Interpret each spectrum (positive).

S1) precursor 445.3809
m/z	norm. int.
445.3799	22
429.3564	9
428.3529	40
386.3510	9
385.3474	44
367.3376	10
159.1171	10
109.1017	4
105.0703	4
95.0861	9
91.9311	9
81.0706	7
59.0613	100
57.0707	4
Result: Ion formula probably C28H49N2O2+. RT 348 s.
Peak assignments: m/z 57.0707 C4H9+; m/z 59.0613 C2H7N2+; m/z 81.0706 C6H9+; m/z 95.0861 C7H11+; m/z 159.1171 C12H15+; m/z 367.3376 C27H43+ (loss of CH6N2O2); m/z 385.3474 C27H45O+ (loss of CH4N2O); m/z 428.3529 C28H46NO2+ (loss of NH3); m/z 445.3799 C28H49N2O2+ (precursor)

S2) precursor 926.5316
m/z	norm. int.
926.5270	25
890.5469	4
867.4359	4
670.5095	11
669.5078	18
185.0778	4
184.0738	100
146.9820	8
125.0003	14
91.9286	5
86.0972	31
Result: Ion formula probably C50H82KNO10P+. RT 392 s.
Peak assignments: m/z 86.0972 C5H12N+; m/z 926.5270 C50H82KNO10P+ (precursor)

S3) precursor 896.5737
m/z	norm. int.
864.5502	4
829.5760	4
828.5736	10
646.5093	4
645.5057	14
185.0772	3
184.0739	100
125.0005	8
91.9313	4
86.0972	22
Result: Probably PC 44:11;O, C52H82NO9P, as [M+H]+. RT 409 s.
Peak assignments: m/z 86.0972 C5H12N+; m/z 125.0005 C2H6O4P+; m/z 645.5057 C40H70O4P+

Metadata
Species: Homo sapiens
MS platform: Q-Exactive
Preparation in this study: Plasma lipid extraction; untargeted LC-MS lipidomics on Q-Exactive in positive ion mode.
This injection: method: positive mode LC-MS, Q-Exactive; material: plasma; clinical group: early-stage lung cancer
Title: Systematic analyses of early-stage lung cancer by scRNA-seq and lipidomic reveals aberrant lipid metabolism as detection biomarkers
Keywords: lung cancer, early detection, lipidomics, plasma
